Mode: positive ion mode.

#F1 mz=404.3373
strong (>30%): 116.1065 [C6H14NO+]
medium (5-30%): 95.0855 [C7H11+] 114.0912 [C6H12NO+] 278.2480 296.2577 331.1528 332.2964 350.3055 368.3193 386.3249 [C22H44NO4+ (H2O lost)]
Annotation?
C22H46NO5+; most likely C22H45NO5 as [M+H]+. No structure assigned. Estimated probability 0.80. Retention time: 629 s.

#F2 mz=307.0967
strong (>30%): 307.0963 [C19H15O4+ (precursor)]
medium (5-30%): 292.0726 [C18H12O4+•]
weak (<5%): 106.9161 191.9700 192.0270 264.0777 [C17H12O3+•]
Annotation?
Tentative composition C19H15O4+. Estimated probability 0.88. Retention time: 630 s.
Chance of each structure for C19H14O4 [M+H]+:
  5-hydroxy-9-methoxy-6-methylbenzo[c]xanthen-7-one, COc1ccc2oc3c(c(C)c(O)c4ccccc43)c(=O)c2c1 (11%)
  3,11-dimethoxybenzo[a]xanthen-12-one, COc1ccc2c(ccc3oc4cccc(OC)c4c(=O)c32)c1 (3%)
  none of these (86%)

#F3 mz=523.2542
strong (>30%): 199.1477 [C15H19+] 257.1896 [C18H25O+] 269.0805 [C16H13O4+] 398.1144
medium (5-30%): 127.0385 [C6H7O3+] 173.1318 [C13H17+] 201.1281 239.1796 [C18H23+] 275.2007 383.0917
Annotation?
Tentative composition C27H39O10+. Estimated probability 0.51. Retention time: 631 s.

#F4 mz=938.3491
strong (>30%): 217.1221 [C14H17O2+] 235.1327 [C14H19O3+]
medium (5-30%): 189.1271 [C13H17O+] 199.1113 [C14H15O+] 207.1378 [C13H19O2+] 253.1434 [C14H21O4+]
weak (<5%): 147.1165 171.1165 [C13H15+] 175.1115 [C12H15O+] 339.1441
What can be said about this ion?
Tentative composition C40H60NO24+. Another ion of the same compound would help confirm this. Estimated probability 0.69. Retention time: 632 s.

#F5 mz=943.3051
strong (>30%): 335.1463 [C16H24NaO6+] 379.1362 439.1571 483.1465
medium (5-30%): 231.1354 [C13H20NaO2+] 275.1253 [C14H20NaO4+] 291.1566 [C15H24NaO4+] 353.1567 [C16H26NaO7+] 395.1673 [C18H28NaO8+] 397.1466 [C17H26NaO9+]
What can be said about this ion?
Tentative composition C40H56NaO24+. Estimated probability 0.70. Retention time: 632 s.

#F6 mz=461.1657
strong (>30%): 189.1270 [C13H17O+] 199.1113 [C14H15O+] 217.1220 [C14H17O2+] 235.1326 [C14H19O3+] 299.0913 [C17H15O5+ (C3H14O7 lost)]
medium (5-30%): 109.0643 [C7H9O+] 121.0643 [C8H9O+] 147.1164 [C11H15+] 171.1164 [C13H15+] 175.1114 [C12H15O+]
Best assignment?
Tentative composition C20H29O12+. Another ion of the same compound would help confirm this. Estimated probability 0.70. Retention time: 633 s.

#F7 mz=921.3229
strong (>30%): 217.1219 [C14H17O2+] 235.1326 [C14H19O3+]
medium (5-30%): 121.0643 [C8H9O+] 147.1164 [C11H15+] 171.1164 [C13H15+] 175.1113 [C12H15O+] 189.1270 [C13H17O+] 199.1112 [C14H15O+] 207.1377 [C13H19O2+] 253.1434 [C14H21O4+]
What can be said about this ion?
Tentative composition C40H57O24+. Another ion of the same compound would help confirm this. Estimated probability 0.69. Retention time: 633 s.

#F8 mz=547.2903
strong (>30%): 281.2260 [C21H29+]
medium (5-30%): 85.0279 [C4H5O2+] 127.0381 [C6H7O3+] 157.1003 [C12H13+] 159.0283 [C6H7O5+] 159.1161 [C12H15+] 171.1165 [C13H15+] 173.1321 [C13H17+] 185.1318 [C14H17+] 211.1472 [C16H19+]
What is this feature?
Tentative composition C30H43O9+. Class: Steroids and steroid derivatives. Estimated probability 0.78. Retention time: 634 s.

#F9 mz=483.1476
strong (>30%): 275.1253 [C14H20NaO4+] 293.1360 335.1464 379.1365 [C19H23O8+ (CH5NaO4 lost)]
medium (5-30%): 126.9999 [C3H4NaO4+] 231.1354 [C13H20NaO2+] 291.1567 353.1571 397.1469 [C19H25O9+ (CH3NaO3 lost)] 483.1469 [C20H28NaO12+ (precursor)]
Identity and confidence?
C20H28NaO12+; most likely C20H28O12 as [M+Na]+. No structure assigned. Estimated probability 0.98. Retention time: 635 s.

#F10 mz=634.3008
strong (>30%): 162.0214 [C5H8NO3S+] 179.0481 233.0584 285.1264 291.1953 [C18H27O3+] 348.1994 [C16H30NO7+] 349.1830 366.2098 487.2474 [C26H37N3O4S+•]
medium (5-30%): 231.0431
What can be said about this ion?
Tentative composition C28H48N3O11S+. Estimated probability 0.73. Retention time: 638 s.

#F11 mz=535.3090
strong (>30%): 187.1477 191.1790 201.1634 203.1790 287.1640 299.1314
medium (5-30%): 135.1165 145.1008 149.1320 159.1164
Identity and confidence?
Fragments with one fitting formula: 159.1164 C12H15+, 149.1320 C11H17+, 145.1008 C11H13+, 135.1165 C10H15+. Retention time: 641 s.

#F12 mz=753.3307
strong (>30%): 547.2874 591.2773 [C31H43O11+ (C4H11NaO5 lost)] 709.3404
medium (5-30%): 185.0416 [C6H10NaO5+] 505.2774 [C28H41O8+] 667.3282 [C32H52NaO13+ (C3H2O3 lost)] 753.3296 [C35H54NaO16+ (precursor)]
weak (<5%): 591.1667 591.3870 691.3302
Best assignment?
C35H54NaO16+; most likely C35H54O16 as [M+Na]+. No structure assigned. Estimated probability 0.81. Retention time: 643 s.

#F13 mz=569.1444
strong (>30%): 569.1440 [C32H25O10+ (precursor)]
medium (5-30%): 285.0753 [C16H13O5+] 398.0782 [C24H14O6+•] 430.1045 [C25H18O7+•] 523.1021
weak (<5%): 415.0811 417.0972 429.0965 [C25H17O7+ (C7H8O3 lost)] 551.1042 553.1136
Which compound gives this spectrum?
Tentative composition C32H25O10+. Estimated probability 0.72. Retention time: 644 s.

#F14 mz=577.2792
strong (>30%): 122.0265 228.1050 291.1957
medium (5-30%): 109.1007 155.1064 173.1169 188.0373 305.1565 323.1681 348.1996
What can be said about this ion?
Fragments with one fitting formula: 173.1169 C9H17O3+, 155.1064 C9H15O2+, 109.1007 C8H13+. Retention time: 644 s.

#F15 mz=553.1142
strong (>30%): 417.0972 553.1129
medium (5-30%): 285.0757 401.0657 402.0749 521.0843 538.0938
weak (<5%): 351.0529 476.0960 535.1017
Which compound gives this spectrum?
Tentative composition C31H21O10+. Another ion of the same compound would help confirm this. Retention time: 647 s.

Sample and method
Organism: Sorghum bicolor
Instrument: Orbitrap Fusion
Material: root
Method: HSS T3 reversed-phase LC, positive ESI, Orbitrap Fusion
Strain: accession PI29
Title: Sorghum Root Metabolomics
Keywords: Sorghum, root, plant
Accession: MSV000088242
